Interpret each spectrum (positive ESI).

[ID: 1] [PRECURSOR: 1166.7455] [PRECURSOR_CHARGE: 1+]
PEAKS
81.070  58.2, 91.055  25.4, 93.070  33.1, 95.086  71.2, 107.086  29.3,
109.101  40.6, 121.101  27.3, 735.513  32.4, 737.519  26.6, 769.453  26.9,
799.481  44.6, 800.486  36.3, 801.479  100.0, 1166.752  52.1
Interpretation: By mass alone: 109.101 C8H13+, 107.086 C8H11+, 95.086 C7H11+, 93.070 C7H9+, 81.070 C6H9+. Retention 11.5 min.

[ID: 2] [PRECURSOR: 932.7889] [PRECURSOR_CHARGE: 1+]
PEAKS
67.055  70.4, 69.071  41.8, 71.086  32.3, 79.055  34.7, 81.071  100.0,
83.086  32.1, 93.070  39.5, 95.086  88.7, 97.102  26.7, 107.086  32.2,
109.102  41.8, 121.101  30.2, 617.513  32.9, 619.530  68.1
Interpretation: Tentative composition C57H106NO8+. Retention 11.5 min.

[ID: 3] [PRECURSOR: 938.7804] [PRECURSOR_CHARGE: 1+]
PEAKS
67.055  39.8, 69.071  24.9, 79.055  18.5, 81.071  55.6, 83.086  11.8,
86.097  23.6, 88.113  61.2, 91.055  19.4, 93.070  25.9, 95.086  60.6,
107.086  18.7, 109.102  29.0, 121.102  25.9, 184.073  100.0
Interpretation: By mass alone: 109.102 C8H13+, 95.086 C7H11+, 88.113 C5H14N+, 81.071 C6H9+, 67.055 C5H7+. Retention 11.6 min.

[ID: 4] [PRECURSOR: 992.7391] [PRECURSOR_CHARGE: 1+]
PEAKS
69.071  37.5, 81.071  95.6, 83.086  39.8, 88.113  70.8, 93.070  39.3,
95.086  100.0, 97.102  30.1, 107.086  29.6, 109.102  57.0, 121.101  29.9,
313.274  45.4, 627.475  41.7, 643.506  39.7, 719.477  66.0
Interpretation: By mass alone: 109.102 C8H13+, 95.086 C7H11+, 88.113 C5H14N+, 83.086 C6H11+, 81.071 C6H9+. Retention 11.6 min.

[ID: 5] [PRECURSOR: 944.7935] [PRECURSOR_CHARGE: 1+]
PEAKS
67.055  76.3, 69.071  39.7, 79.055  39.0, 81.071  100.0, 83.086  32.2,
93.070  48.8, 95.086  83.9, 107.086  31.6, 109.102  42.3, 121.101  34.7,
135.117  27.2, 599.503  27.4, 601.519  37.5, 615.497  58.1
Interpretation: Tentative composition C58H106NO8+. (p = 0.74). Retention 11.6 min.

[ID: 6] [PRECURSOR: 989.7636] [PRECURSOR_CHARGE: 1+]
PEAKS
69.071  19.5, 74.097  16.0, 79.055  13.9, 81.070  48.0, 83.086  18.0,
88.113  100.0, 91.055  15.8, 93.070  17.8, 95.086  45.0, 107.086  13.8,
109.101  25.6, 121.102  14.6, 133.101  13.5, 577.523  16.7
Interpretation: By mass alone: 109.101 C8H13+, 95.086 C7H11+, 88.113 C5H14N+, 81.070 C6H9+, 69.071 C5H9+. Retention 11.6 min.

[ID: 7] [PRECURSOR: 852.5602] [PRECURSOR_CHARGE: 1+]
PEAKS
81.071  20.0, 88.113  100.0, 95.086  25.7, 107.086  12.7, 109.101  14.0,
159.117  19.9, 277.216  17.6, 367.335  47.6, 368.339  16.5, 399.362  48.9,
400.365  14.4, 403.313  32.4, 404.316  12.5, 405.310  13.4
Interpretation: Tentative composition C43H82NO15+. The call may need more than this one scan. (p = 0.60). Retention 11.6 min.

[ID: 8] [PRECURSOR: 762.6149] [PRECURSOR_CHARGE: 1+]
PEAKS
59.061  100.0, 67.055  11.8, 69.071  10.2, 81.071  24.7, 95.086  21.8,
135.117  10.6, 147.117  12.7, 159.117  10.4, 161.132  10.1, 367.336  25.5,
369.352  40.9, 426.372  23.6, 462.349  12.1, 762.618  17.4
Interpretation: By mass alone: 95.086 C7H11+, 81.071 C6H9+, 69.071 C5H9+, 67.055 C5H7+, 59.061 C2H7N2+. Retention 11.6 min.

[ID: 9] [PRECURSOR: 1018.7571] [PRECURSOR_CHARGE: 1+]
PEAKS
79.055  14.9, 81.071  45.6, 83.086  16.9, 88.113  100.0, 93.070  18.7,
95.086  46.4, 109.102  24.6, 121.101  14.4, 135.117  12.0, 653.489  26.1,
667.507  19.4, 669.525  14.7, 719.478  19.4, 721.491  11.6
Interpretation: By mass alone: 109.102 C8H13+, 95.086 C7H11+, 93.070 C7H9+, 88.113 C5H14N+, 81.071 C6H9+. Retention 11.6 min.

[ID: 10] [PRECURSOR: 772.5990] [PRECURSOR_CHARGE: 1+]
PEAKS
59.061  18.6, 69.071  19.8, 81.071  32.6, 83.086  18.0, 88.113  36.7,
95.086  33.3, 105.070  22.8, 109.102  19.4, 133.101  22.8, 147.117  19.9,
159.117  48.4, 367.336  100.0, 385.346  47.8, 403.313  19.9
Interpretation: By mass alone: 159.117 C12H15+, 133.101 C10H13+, 95.086 C7H11+, 88.113 C5H14N+, 81.071 C6H9+. Retention 11.6 min.

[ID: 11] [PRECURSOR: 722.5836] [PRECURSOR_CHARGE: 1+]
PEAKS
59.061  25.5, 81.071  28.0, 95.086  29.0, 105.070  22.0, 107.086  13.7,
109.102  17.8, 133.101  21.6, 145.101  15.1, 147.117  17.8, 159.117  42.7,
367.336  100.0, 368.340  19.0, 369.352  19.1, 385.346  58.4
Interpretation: By mass alone: 159.117 C12H15+, 105.070 C8H9+, 95.086 C7H11+, 81.071 C6H9+, 59.061 C2H7N2+. Retention 11.6 min.

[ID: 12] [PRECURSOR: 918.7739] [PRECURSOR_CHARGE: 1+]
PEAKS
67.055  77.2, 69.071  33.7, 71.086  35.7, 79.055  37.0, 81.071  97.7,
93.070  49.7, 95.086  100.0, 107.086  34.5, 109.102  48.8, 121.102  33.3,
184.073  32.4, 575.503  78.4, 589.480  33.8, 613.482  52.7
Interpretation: By mass alone: 109.102 C8H13+, 95.086 C7H11+, 93.070 C7H9+, 81.071 C6H9+, 67.055 C5H7+. Retention 11.6 min.

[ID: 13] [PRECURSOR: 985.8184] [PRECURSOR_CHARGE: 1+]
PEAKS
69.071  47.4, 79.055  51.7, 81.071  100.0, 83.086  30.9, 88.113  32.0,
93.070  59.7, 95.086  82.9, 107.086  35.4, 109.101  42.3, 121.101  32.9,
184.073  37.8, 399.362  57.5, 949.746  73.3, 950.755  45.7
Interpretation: By mass alone: 95.086 C7H11+, 93.070 C7H9+, 81.071 C6H9+, 79.055 C6H7+, 69.071 C5H9+. Retention 11.6 min.

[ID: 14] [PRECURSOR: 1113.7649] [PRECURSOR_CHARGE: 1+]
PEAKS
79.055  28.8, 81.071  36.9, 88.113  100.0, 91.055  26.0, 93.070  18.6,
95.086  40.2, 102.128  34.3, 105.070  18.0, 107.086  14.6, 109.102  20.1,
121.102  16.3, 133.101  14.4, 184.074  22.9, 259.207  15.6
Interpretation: By mass alone: 102.128 C6H16N+, 95.086 C7H11+, 88.113 C5H14N+, 81.071 C6H9+, 79.055 C6H7+. Retention 11.6 min.

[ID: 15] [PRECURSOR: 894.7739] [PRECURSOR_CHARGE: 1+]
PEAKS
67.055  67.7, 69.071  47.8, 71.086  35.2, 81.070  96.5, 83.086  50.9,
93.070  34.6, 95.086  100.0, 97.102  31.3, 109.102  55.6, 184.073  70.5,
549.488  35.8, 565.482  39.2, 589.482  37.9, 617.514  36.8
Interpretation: By mass alone: 109.102 C8H13+, 95.086 C7H11+, 83.086 C6H11+, 81.070 C6H9+, 67.055 C5H7+. Retention 11.6 min.

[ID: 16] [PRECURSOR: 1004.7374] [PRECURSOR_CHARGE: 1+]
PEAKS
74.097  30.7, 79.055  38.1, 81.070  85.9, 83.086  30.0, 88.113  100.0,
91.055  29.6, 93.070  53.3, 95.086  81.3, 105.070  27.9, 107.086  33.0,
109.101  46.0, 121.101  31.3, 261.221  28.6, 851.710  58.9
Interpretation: By mass alone: 109.101 C8H13+, 95.086 C7H11+, 93.070 C7H9+, 88.113 C5H14N+, 81.070 C6H9+. Retention 11.6 min.

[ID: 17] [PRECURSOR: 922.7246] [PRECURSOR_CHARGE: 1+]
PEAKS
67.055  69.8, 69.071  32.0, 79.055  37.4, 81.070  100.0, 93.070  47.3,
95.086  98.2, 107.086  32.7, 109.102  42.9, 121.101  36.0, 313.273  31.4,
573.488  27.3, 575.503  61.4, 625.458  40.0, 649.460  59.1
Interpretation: By mass alone: 109.102 C8H13+, 95.086 C7H11+, 93.070 C7H9+, 81.070 C6H9+, 67.055 C5H7+. Retention 11.6 min.

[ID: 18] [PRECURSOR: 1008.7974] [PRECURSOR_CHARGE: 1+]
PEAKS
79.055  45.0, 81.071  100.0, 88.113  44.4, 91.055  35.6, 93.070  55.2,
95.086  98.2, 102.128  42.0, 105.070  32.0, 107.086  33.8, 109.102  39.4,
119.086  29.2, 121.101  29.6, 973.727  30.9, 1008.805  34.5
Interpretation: Tentative composition C59H109NO9P+. The selected precursor is its M+2 isotope peak. (p = 0.56). Retention 11.6 min.

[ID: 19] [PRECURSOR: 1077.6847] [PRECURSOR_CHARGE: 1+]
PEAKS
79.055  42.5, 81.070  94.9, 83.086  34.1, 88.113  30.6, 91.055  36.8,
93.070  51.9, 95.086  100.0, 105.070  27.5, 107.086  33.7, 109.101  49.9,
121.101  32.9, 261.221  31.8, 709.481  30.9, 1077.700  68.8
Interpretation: By mass alone: 109.101 C8H13+, 95.086 C7H11+, 93.070 C7H9+, 81.070 C6H9+, 79.055 C6H7+. Retention 11.6 min.

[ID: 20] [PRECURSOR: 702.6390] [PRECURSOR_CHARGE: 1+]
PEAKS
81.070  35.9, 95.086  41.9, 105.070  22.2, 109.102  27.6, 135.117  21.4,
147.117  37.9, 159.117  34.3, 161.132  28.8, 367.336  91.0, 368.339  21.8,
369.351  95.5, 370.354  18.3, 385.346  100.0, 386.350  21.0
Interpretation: Ion C45H84NO4+, likely [M+NH4]+ of C45H80O4; structure open. (p = 0.80). Retention 11.6 min.
Chance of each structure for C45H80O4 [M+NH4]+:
CCCCCCCCCCCCCCCCC(O)C(=O)OC1CC(O)CC2=CCC3C4CCC(C(C)CCCC(C)C)C4(C)CCC3C21C: 7%
CCCCCCCCC(O)C(O)CCCCCCCC(=O)OC1CCC2(C)C(=CCC3C2CCC2(C)C(C(C)CCCC(C)C)CCC32)C1: 4%
CCCCCCCCC=CCCCCCCCC(=O)OC1CCC2(C)C3CCC4(C)C(C(C)CCCC(C)C)CCC4C3CCC2(OO)C1 (in silico): 3%
something else: 86%

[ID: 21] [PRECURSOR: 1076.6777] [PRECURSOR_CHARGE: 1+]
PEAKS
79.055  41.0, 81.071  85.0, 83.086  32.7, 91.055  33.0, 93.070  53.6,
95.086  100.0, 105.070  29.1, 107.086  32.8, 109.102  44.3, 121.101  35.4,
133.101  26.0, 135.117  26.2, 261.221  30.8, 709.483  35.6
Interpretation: By mass alone: 109.102 C8H13+, 95.086 C7H11+, 93.070 C7H9+, 81.071 C6H9+, 79.055 C6H7+. Retention 11.6 min.

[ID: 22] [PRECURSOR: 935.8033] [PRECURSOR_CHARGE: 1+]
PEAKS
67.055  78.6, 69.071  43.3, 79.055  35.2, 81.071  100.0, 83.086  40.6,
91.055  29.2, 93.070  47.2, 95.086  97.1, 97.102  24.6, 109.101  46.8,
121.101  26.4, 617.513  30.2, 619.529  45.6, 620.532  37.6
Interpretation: Tentative composition C56H107N2O8+. Another ion of the same compound would help confirm this. (p = 0.88). Retention 11.7 min.

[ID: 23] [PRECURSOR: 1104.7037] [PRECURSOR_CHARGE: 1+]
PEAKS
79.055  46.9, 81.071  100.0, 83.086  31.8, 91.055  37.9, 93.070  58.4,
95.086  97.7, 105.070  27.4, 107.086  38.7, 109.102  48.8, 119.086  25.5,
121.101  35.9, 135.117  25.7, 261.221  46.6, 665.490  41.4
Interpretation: By mass alone: 109.102 C8H13+, 95.086 C7H11+, 93.070 C7H9+, 81.071 C6H9+, 79.055 C6H7+. Retention 11.7 min.

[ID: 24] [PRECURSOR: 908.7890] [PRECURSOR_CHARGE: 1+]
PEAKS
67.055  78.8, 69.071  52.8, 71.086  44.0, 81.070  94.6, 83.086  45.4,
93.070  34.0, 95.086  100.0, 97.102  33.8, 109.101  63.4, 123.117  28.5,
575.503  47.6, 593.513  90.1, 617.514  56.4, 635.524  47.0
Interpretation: Tentative composition C55H106NO8+. Retention 11.7 min.

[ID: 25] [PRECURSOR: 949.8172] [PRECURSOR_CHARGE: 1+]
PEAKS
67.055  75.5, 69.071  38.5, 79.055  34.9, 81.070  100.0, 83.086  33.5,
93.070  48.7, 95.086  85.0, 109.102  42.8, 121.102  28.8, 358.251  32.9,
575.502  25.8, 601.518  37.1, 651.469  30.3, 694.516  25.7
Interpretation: Tentative composition C57H109N2O8+. Another ion of the same compound would help confirm this. (p = 0.88). Retention 11.7 min.

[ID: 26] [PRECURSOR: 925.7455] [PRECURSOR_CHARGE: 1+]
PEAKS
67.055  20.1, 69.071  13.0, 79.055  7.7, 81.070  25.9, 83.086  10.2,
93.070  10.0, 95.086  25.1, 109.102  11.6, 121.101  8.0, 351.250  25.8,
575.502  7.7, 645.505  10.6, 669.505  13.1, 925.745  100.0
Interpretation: Tentative composition C56H102NaO8+. Retention 11.7 min.

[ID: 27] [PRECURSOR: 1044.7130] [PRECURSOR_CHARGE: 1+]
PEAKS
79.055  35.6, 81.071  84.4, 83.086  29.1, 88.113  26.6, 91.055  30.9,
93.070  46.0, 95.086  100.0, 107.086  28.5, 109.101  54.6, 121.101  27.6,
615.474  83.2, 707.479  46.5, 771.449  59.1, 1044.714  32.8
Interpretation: By mass alone: 109.101 C8H13+, 95.086 C7H11+, 93.070 C7H9+, 81.071 C6H9+, 79.055 C6H7+. Retention 11.7 min.

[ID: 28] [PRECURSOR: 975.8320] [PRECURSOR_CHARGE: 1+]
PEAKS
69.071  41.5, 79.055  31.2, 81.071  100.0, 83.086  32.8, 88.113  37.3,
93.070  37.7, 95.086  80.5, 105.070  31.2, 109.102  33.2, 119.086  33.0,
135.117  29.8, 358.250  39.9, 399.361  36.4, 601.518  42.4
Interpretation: By mass alone: 95.086 C7H11+, 93.070 C7H9+, 88.113 C5H14N+, 81.071 C6H9+, 69.071 C5H9+. Retention 11.7 min.

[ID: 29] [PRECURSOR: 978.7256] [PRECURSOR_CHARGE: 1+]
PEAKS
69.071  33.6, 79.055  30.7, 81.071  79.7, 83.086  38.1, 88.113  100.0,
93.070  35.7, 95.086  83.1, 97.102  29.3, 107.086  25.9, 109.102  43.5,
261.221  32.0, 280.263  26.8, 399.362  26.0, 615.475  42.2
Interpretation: By mass alone: 109.102 C8H13+, 95.086 C7H11+, 88.113 C5H14N+, 83.086 C6H11+, 81.071 C6H9+. Retention 11.7 min.

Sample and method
Source: Homo sapiens
This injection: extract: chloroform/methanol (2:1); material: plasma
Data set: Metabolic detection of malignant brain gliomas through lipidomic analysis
Tags: Malignant brain gliomas, Lipidomics
Accession: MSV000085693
